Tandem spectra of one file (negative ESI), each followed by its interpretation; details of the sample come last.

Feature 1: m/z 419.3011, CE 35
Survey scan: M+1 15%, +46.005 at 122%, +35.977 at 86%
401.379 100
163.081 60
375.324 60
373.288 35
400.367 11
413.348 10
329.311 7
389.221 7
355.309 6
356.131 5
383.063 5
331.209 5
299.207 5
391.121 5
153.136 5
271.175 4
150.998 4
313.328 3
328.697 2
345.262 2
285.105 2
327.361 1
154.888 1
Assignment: Ion formula probably C22H43O7-. A better scan would help confirm this. Some main peaks are unassigned, so the spectrum may be mixed. RT = 93.7 min

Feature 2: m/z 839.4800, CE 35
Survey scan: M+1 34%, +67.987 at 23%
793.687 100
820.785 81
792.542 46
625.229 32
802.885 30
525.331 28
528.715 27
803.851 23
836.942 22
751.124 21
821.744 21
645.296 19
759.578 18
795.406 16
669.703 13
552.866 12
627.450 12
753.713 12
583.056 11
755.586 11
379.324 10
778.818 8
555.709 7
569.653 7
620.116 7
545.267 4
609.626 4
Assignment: Ion formula probably C44H71O15-. Some main peaks are unassigned, so the spectrum may be mixed. RT = 91.1 min

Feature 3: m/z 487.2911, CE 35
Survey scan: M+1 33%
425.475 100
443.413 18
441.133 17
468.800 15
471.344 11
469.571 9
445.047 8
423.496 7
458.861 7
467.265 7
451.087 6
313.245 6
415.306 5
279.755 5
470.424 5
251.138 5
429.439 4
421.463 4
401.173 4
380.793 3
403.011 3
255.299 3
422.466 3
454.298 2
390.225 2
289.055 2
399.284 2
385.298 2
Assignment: Ion formula probably C25H43O9-. Some main peaks are unassigned, so the spectrum may be mixed. RT = 91.2 min

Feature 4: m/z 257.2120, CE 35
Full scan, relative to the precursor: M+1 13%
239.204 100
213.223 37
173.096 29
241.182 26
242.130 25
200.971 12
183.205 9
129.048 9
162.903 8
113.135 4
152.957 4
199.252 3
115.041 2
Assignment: Ion formula probably C15H29O3-. RT = 93.3 min

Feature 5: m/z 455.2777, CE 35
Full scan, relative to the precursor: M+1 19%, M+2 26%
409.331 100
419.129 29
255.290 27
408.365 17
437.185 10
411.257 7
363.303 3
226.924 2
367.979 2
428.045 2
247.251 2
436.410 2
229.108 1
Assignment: Ion formula probably C22H44ClO7-. This ion alone may not settle the call. Some main peaks are unassigned, so the spectrum may be mixed. RT = 93.7 min

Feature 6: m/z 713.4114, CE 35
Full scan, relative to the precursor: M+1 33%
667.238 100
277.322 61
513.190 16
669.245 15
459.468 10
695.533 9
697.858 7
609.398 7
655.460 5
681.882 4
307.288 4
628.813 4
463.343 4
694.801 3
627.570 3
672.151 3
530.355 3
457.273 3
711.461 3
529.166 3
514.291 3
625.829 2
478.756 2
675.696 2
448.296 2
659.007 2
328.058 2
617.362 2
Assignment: Ion formula probably C37H61O13-. Some main peaks are unassigned, so the spectrum may be mixed. RT = 95.2 min

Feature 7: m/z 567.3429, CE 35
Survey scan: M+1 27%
507.321 100 C31H43N2O4- (C2H4O2 lost)
281.272 4
549.173 2
505.369 1
Assignment: Ion formula probably C33H47N2O6-. RT = 94.0 min

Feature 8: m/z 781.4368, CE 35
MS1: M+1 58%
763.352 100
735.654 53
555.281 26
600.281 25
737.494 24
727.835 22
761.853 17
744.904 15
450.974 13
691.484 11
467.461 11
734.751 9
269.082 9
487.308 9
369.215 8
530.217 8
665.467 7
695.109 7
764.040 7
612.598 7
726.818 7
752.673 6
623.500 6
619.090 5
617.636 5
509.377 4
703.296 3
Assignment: Ion formula probably C41H65O14-. Some main peaks are unassigned, so the spectrum may be mixed. RT = 90.2 min

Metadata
Listed for the study as a whole: Petroselinum crispum, blank sample
Instrument: LTQ-FT (Thermo Fisher Scientific)
This injection: tissue: shoot; organism: Petroselinum crispum; cultivar: Paramount; treatment: cultivation shelf grown, 15N labeled
Data set: LC-MS analysis of parsley
Repository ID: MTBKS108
